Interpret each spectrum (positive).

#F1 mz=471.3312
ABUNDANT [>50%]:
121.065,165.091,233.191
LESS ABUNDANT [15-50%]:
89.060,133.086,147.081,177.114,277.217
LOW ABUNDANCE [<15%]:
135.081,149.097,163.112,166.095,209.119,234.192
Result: Tentatively CC(C)(C)CC(C)(C)c1ccc(OCCOCCOCCOCCOCCOCCO)cc1 (C26H46O7, [M+H]+). Elutes at 410 s.
Assigned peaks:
121.065 C8H9O+
135.081 C9H11O+
149.097 C10H13O+
163.112 C11H15O+
209.119 C12H17O3+
233.191 C16H25O+
277.217 C18H29O2+
Structure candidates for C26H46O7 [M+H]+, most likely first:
CC(C)(C)CC(C)(C)c1ccc(OCCOCCOCCOCCOCCOCCO)cc1 (0.64)
other (0.36)

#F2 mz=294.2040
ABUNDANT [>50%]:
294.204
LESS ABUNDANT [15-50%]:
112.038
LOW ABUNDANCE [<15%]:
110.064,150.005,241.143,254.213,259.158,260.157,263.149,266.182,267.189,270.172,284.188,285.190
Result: Likely N-Dodecanoyl-N-methylglycine, CCCCCCCCCCCC(=O)N(C)CC(=O)O or a close isomer (C15H29NO3, [M+Na]+). Elutes at 382 s.
Assigned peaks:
112.038 C3H7NNaO2+
254.213 C15H28NO2+ (HNaO lost)
294.204 C15H29NNaO3+ precursor
Structure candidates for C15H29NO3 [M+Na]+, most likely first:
N-Dodecanoyl-N-methylglycine, CCCCCCCCCCCC(=O)N(C)CC(=O)O (0.79)
other (0.21)

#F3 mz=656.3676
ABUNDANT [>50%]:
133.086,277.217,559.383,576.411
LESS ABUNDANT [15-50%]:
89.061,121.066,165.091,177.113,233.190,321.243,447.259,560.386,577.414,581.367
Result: Tentative composition C30H58NO12S+. Elutes at 376 s.
Assigned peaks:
89.061 C4H9O2+
121.066 C8H9O+
233.190 C16H25O+
277.217 C18H29O2+
321.243 C20H33O3+
447.259 C22H39O9+
559.383 C30H55O9+ (H3NO3S lost)
576.411 C30H58NO9+ (SO3 lost)

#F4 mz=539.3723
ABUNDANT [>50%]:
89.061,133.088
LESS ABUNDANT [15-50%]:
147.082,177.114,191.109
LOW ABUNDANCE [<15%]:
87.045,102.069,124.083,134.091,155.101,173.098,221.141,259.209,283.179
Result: Fragments with one fitting formula: 89.061 C4H9O2+, 87.045 C4H7O2+. No formula scored well. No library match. Elutes at 373 s.

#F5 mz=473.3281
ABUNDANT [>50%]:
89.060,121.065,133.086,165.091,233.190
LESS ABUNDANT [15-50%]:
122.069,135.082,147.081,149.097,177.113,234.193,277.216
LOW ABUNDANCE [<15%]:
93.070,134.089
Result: Fragments with one fitting formula: 149.097 C10H13O+, 135.082 C9H11O+, 89.060 C4H9O2+. No formula scored well. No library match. Elutes at 414 s.

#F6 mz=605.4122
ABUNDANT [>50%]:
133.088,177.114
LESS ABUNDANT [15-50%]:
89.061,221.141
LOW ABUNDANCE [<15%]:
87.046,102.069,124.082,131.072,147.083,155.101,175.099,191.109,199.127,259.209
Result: Fragments with one fitting formula: 89.061 C4H9O2+, 87.046 C4H7O2+. No formula scored well. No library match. Elutes at 374 s.

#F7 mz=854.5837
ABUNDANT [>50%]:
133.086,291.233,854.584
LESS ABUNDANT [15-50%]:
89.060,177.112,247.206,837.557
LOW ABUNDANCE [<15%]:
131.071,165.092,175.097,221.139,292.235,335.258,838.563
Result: Tentatively CCCCCCCCCc1ccc(OCCOCCOCCOCCOCCOCCOCCOCCOCCOCCOCCOCCOCCOCCO)cc1 or a related isomer (C43H80O15, [M+NH4]+). Elutes at 418 s.
Assigned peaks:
89.060 C4H9O2+
247.206 C17H27O+
291.233 C19H31O2+
335.258 C21H35O3+
837.557 C43H81O15+ (NH3 lost)
854.584 C43H84NO15+ precursor
Structure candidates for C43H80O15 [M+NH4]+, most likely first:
CCCCCCCCCc1ccc(OCCOCCOCCOCCOCCOCCOCCOCCOCCOCCOCCOCCOCCOCCO)cc1 (0.41)
CCCCCCC(C)(C)c1ccc(OCCOCCOCCOCCOCCOCCOCCOCCOCCOCCOCCOCCOCCOCCO)cc1 (0.19)
other (0.40)

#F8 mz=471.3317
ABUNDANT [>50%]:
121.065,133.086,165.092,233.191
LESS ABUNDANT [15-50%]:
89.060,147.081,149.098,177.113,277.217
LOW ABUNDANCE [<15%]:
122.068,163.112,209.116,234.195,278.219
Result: Tentatively CC(C)(C)CC(C)(C)c1ccc(OCCOCCOCCOCCOCCOCCO)cc1 (C26H46O7, [M+H]+). Likely class: Benzene and substituted derivatives. Elutes at 408 s.
Assigned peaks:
121.065 C8H9O+
163.112 C11H15O+
209.116 C12H17O3+
233.191 C16H25O+
277.217 C18H29O2+
Structure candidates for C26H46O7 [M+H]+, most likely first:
CC(C)(C)CC(C)(C)c1ccc(OCCOCCOCCOCCOCCOCCO)cc1 (0.64)
other (0.36)

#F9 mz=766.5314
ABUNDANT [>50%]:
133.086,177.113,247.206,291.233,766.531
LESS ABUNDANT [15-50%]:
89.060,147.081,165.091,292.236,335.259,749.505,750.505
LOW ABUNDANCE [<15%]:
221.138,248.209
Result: Tentatively CCCCCCCCCc1ccc(OCCOCCOCCOCCOCCOCCOCCOCCOCCOCCOCCOCCO)cc1 or a related isomer (C39H72O13, [M+NH4]+). Elutes at 419 s.
Assigned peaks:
89.060 C4H9O2+
247.206 C17H27O+
291.233 C19H31O2+
335.259 C21H35O3+
749.505 C39H73O13+ (NH3 lost)
750.505 C38H72NO13+ (CH4 lost)
766.531 C39H76NO13+ precursor
Structure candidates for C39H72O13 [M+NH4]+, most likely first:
CCCCCCCCCc1ccc(OCCOCCOCCOCCOCCOCCOCCOCCOCCOCCOCCOCCO)cc1 (0.36)
CCC(C)CCC(CC)c1ccc(OCCOCCOCCOCCOCCOCCOCCOCCOCCOCCOCCOCCO)cc1 (0.04)
CCCCCCC(C)(C)c1ccc(OCCOCCOCCOCCOCCOCCOCCOCCOCCOCCOCCOCCO)cc1 (0.03)
other (0.57)

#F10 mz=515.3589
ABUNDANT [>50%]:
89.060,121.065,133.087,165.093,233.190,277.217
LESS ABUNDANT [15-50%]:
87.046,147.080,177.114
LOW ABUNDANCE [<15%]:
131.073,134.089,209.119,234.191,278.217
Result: Tentatively CC(C)(C)CC(C)(C)c1ccc(OCCOCCOCCOCCOCCOCCOCCO)cc1 (C28H50O8, [M+H]+). Elutes at 415 s.
Assigned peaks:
87.046 C4H7O2+
121.065 C8H9O+
209.119 C12H17O3+
233.190 C16H25O+
277.217 C18H29O2+
Structure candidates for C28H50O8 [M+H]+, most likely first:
CC(C)(C)CC(C)(C)c1ccc(OCCOCCOCCOCCOCCOCCOCCO)cc1 (0.64)
CCCCCCCCc1ccc(OCCOCCOCCOCCOCCOCCOCCO)cc1 (0.03)
other (0.33)

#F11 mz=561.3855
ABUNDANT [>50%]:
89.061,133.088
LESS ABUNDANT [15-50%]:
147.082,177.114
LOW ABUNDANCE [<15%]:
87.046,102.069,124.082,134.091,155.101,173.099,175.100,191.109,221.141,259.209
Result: Fragments with one fitting formula: 89.061 C4H9O2+, 87.046 C4H7O2+. No formula scored well. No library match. Elutes at 373 s.

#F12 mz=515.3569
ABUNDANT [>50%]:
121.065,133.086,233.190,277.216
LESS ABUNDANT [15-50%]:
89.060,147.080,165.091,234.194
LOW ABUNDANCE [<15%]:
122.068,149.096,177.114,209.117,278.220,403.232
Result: Tentatively CC(C)(C)CC(C)(C)c1ccc(OCCOCCOCCOCCOCCOCCOCCO)cc1 (C28H50O8, [M+H]+). Elutes at 405 s.
Assigned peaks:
121.065 C8H9O+
149.096 C10H13O+
209.117 C12H17O3+
233.190 C16H25O+
277.216 C18H29O2+
403.232 C20H35O8+
Structure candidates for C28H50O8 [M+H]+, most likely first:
CC(C)(C)CC(C)(C)c1ccc(OCCOCCOCCOCCOCCOCCOCCO)cc1 (0.65)
CCCCCCCCc1ccc(OCCOCCOCCOCCOCCOCCOCCO)cc1 (0.03)
other (0.32)

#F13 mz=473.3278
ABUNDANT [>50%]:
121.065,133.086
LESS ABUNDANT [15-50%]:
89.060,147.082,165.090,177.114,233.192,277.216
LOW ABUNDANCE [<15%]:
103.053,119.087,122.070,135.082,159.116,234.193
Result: Fragments with one fitting formula: 135.082 C9H11O+, 89.060 C4H9O2+. No formula scored well. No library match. Elutes at 416 s.

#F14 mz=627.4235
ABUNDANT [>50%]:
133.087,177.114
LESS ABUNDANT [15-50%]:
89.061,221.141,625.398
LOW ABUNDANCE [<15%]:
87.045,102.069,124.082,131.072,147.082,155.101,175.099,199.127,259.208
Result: Fragments with one fitting formula: 89.061 C4H9O2+, 87.045 C4H7O2+. No formula scored well. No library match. Elutes at 372 s.

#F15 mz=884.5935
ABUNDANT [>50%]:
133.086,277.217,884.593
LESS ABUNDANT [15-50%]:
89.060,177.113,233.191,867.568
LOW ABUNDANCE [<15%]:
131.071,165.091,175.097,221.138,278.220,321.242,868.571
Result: Tentative composition C44H86NO16+. Elutes at 409 s.
Assigned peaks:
89.060 C4H9O2+
233.191 C16H25O+
277.217 C18H29O2+
321.242 C20H33O3+
867.568 C44H83O16+ (NH3 lost)
884.593 C44H86NO16+ precursor
Structure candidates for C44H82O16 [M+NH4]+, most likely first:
CC(C)(C)CC(C)(C)c1ccc(OCCOCCOCCOCCOCCOCCOCCOCCOCCOCCOCCOCCOCCOCCOCCO)cc1 (0.26)
CCCCCCCCc1ccc(OCCOCCOCCOCCOCCOCCOCCOCCOCCOCCOCCOCCOCCOCCOCCO)cc1 (0.12)
other (0.62)

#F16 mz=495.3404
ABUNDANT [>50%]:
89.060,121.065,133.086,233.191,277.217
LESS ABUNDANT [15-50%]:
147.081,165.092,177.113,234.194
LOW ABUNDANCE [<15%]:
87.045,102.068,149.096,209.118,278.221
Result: Fragments with one fitting formula: 89.060 C4H9O2+, 87.045 C4H7O2+. No formula scored well. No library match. Elutes at 398 s.

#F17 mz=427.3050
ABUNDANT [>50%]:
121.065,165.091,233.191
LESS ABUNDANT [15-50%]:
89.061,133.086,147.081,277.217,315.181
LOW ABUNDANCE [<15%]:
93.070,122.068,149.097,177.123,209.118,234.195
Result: Likely CC(C)(C)CC(C)(C)c1ccc(OCCOCCOCCOCCOCCO)cc1 (C24H42O6, [M+H]+). Likely class: Benzene and substituted derivatives. Elutes at 407 s.
Assigned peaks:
93.070 C7H9+
121.065 C8H9O+
149.097 C10H13O+
209.118 C12H17O3+
233.191 C16H25O+
277.217 C18H29O2+
315.181 C16H27O6+
Structure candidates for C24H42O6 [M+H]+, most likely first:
CC(C)(C)CC(C)(C)c1ccc(OCCOCCOCCOCCOCCO)cc1 (0.72)
CCCCCC(C)(C)c1ccc(OCCOCCOCCOCCOCCO)cc1 (0.03)
other (0.25)

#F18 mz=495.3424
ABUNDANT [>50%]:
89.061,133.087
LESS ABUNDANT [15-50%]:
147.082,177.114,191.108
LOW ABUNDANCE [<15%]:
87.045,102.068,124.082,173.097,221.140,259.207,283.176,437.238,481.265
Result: Fragments with one fitting formula: 89.061 C4H9O2+, 87.045 C4H7O2+. Ranked ion formulas (unconfirmed): C25H52O7P+ 0.26. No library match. Elutes at 375 s.

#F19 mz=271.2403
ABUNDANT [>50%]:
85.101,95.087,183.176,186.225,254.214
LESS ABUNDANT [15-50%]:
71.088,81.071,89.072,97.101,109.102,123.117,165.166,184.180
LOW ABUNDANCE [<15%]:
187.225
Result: Losses from the precursor: NH3 to 254.214. Ranked ion formulas (unconfirmed): C15H31N2O2+ 0.62. If right, neutral C15H30N2O2, [M+H]+. Assuming C15H31N2O2+: assigned ions: 254.214 C15H28NO2+, 183.176 C12H23O+, 165.166 C12H21+, 123.117 C9H15+, 109.102 C8H13+, 97.101 C7H13+, 95.087 C7H11+, 89.072 C3H9N2O+, 85.101 C6H13+, 81.071 C6H9+. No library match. Elutes at 357 s.

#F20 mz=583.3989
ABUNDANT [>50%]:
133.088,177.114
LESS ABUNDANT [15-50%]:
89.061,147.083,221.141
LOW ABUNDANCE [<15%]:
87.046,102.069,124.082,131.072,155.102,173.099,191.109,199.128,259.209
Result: Fragments with one fitting formula: 89.061 C4H9O2+, 87.046 C4H7O2+. No formula scored well. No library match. Elutes at 373 s.

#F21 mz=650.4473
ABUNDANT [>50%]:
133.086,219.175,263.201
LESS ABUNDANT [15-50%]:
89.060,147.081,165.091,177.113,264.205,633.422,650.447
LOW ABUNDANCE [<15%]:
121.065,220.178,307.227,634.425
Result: Tentatively CCCCCCCCOc1ccc(COCCOCCOCCOCCOCCOCCOCCOCCOCCO)cc1 or a related isomer (C33H60O11, [M+NH4]+). Elutes at 390 s.
Assigned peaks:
89.060 C4H9O2+
121.065 C8H9O+
219.175 C15H23O+
263.201 C17H27O2+
307.227 C19H31O3+
633.422 C33H61O11+ (NH3 lost)
650.447 C33H64NO11+ precursor

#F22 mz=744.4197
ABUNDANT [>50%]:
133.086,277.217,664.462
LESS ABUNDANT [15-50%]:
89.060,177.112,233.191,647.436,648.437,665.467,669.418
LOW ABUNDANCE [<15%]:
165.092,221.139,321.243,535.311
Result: Tentative composition C34H66NO14S+. Elutes at 379 s.
Assigned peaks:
89.060 C4H9O2+
233.191 C16H25O+
277.217 C18H29O2+
321.243 C20H33O3+
535.311 C26H47O11+
647.436 C34H63O11+ (H3NO3S lost)
664.462 C34H66NO11+ (SO3 lost)

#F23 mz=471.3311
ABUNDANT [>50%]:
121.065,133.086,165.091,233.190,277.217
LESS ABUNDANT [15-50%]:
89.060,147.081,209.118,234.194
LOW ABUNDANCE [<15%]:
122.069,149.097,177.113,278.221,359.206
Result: Tentatively CC(C)(C)CC(C)(C)c1ccc(OCCOCCOCCOCCOCCOCCO)cc1 (C26H46O7, [M+H]+). Likely class: Benzene and substituted derivatives. Elutes at 407 s.
Assigned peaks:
121.065 C8H9O+
149.097 C10H13O+
209.118 C12H17O3+
233.190 C16H25O+
277.217 C18H29O2+
359.206 C18H31O7+
Structure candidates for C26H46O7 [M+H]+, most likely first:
CC(C)(C)CC(C)(C)c1ccc(OCCOCCOCCOCCOCCOCCO)cc1 (0.64)
other (0.36)

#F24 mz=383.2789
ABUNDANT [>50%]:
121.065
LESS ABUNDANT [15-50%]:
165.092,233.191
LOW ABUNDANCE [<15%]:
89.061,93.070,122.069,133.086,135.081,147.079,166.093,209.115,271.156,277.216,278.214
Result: Tentatively Triton X-45(n=4), CC(C)(C)CC(C)(C)c1ccc(OCCOCCOCCOCCO)cc1 (C22H38O5, [M+H]+). Elutes at 409 s.
Assigned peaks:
93.070 C7H9+
121.065 C8H9O+
135.081 C9H11O+
233.191 C16H25O+
271.156 C14H23O5+
277.216 C18H29O2+
Structure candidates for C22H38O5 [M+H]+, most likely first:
Triton X-45(n=4), CC(C)(C)CC(C)(C)c1ccc(OCCOCCOCCOCCO)cc1 (0.68)
other (0.32)

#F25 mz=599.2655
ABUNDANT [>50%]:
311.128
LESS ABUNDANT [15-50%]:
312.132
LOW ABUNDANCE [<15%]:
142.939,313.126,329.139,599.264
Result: Tentative composition C34H37N4O6+. What was isolated is the M+2 isotope of that ion. Elutes at 351 s.

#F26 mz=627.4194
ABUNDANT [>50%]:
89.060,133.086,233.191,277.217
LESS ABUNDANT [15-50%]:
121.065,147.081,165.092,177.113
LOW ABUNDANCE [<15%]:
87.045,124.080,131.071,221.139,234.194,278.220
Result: Fragments with one fitting formula: 89.060 C4H9O2+, 87.045 C4H7O2+. No formula scored well. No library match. Elutes at 398 s.

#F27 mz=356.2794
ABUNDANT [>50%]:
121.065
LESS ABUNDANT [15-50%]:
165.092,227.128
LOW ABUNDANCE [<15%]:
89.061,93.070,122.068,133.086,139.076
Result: Tentatively CC(C)(C)CC(C)(C)c1ccc(OCCOCCOCCO)cc1 (C20H34O4, [M+NH4]+). Elutes at 410 s.
Assigned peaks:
93.070 C7H9+
121.065 C8H9O+
139.076 C8H11O2+
227.128 C12H19O4+
Structure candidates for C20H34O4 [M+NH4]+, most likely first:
CC(C)(C)CC(C)(C)c1ccc(OCCOCCOCCO)cc1 (0.69)
other (0.31)

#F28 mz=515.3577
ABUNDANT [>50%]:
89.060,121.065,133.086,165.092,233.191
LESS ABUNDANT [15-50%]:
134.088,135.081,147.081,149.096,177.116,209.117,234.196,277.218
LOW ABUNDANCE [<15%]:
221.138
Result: Tentatively CC(C)(C)CC(C)(C)c1ccc(OCCOCCOCCOCCOCCOCCOCCO)cc1 (C28H50O8, [M+H]+). Elutes at 413 s.
Assigned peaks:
121.065 C8H9O+
135.081 C9H11O+
149.096 C10H13O+
209.117 C12H17O3+
233.191 C16H25O+
277.218 C18H29O2+
Structure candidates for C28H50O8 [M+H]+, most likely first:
CC(C)(C)CC(C)(C)c1ccc(OCCOCCOCCOCCOCCOCCOCCO)cc1 (0.64)
CCCCCCCCc1ccc(OCCOCCOCCOCCOCCOCCOCCO)cc1 (0.03)
other (0.33)

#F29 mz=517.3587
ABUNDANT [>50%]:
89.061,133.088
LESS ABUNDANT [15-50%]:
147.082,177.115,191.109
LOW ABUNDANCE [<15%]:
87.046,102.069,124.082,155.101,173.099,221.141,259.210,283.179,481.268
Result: Fragments with one fitting formula: 89.061 C4H9O2+, 87.046 C4H7O2+. No formula scored well. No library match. Elutes at 374 s.

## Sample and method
Mass spectrometer: maXis
Run type: blank
Method: C18 RP-UHPLC, Bruker maXis Impact
Data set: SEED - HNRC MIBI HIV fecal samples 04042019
